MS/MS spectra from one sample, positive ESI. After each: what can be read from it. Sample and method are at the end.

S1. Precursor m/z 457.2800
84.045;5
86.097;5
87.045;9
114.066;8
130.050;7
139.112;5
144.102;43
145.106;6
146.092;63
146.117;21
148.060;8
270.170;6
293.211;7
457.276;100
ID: Small ions: 146.092 C5H12N3O2+, 144.102 C7H14NO2+, 130.050 C5H8NO3+, 114.066 C4H8N3O+, 87.045 C4H7O2+, 86.097 C5H12N+, 84.045 C4H6NO+. Retention time: 212 s.

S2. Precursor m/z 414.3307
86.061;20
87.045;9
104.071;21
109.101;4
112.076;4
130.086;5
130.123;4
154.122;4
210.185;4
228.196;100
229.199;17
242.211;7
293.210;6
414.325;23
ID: Small ions: 130.086 C6H12NO2+, 104.071 C4H10NO2+, 87.045 C4H7O2+, 86.061 C4H8NO+. Retention time: 213 s.

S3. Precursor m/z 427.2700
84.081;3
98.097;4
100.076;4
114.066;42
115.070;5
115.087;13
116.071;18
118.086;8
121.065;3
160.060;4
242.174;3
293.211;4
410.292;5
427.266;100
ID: Small ions: 121.065 C8H9O+, 118.086 C5H12NO2+, 116.071 C5H10NO2+, 115.087 C5H11N2O+, 114.066 C4H8N3O+, 100.076 C5H10NO+, 98.097 C6H12N+, 84.081 C5H10N+. Formula candidates: C24H35N4O3+, score 0.21. Retention time: 213 s.

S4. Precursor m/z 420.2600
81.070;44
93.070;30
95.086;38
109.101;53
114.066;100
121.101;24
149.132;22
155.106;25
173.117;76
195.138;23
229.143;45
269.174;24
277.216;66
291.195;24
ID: Small ions: 149.132 C11H17+, 114.066 C4H8N3O+, 109.101 C8H13+, 95.086 C7H11+, 93.070 C7H9+, 81.070 C6H9+. Formula candidates: C21H34N5O4+, score 0.28. Retention time: 214 s.

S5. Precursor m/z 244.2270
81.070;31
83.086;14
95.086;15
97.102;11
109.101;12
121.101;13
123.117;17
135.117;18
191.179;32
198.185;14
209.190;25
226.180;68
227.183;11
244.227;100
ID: Composition C14H30NO2+; not identified further. (p = 1.00). Retention time: 214 s.
Assigned peaks: 81.070: C6H9+ loss of C8H21NO2 | 83.086: C6H11+ loss of C8H19NO2 | 95.086: C7H11+ loss of C7H19NO2 | 97.102: C7H13+ loss of C7H17NO2 | 109.101: C8H13+ loss of C6H17NO2 | 123.117: C9H15+ loss of C5H15NO2 | 191.179: C14H23+ loss of 2 H2O + NH3 | 198.185: C12H24NO+ loss of C2H6O | 209.190: C14H25O+ loss of H2O + NH3 | 244.227: C14H30NO2+ precursor

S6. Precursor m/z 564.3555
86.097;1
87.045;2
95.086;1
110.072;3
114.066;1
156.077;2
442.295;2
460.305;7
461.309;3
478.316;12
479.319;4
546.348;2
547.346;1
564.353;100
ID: Small ions: 156.077 C6H10N3O2+, 114.066 C4H8N3O+, 110.072 C5H8N3+, 95.086 C7H11+, 87.045 C4H7O2+, 86.097 C5H12N+. Retention time: 214 s.

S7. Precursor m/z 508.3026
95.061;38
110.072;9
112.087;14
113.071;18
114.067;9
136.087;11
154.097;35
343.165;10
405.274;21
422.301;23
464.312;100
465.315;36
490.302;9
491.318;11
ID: Small ions: 154.097 C7H12N3O+, 136.087 C7H10N3+, 114.067 C4H8N3O+, 113.071 C5H9N2O+, 112.087 C5H10N3+, 110.072 C5H8N3+, 95.061 C5H7N2+. Retention time: 215 s.

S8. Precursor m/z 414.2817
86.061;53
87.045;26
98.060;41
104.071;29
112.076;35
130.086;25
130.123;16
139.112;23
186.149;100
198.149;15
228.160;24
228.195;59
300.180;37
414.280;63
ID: Small ions: 130.123 C7H16NO+, 130.086 C6H12NO2+, 112.076 C6H10NO+, 104.071 C4H10NO2+, 98.060 C5H8NO+, 87.045 C4H7O2+, 86.061 C4H8NO+. Retention time: 216 s.

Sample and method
Organism listed for the study: Homo sapiens
Mass spectrometer: Q Exactive
Preparation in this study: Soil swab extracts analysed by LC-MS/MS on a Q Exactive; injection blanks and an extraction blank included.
Time: 14 days since placement
Setting: pine forest
Health: post rupture
Treatment: corpse decomposition
Material: soil beneath corpse left hip
Dataset: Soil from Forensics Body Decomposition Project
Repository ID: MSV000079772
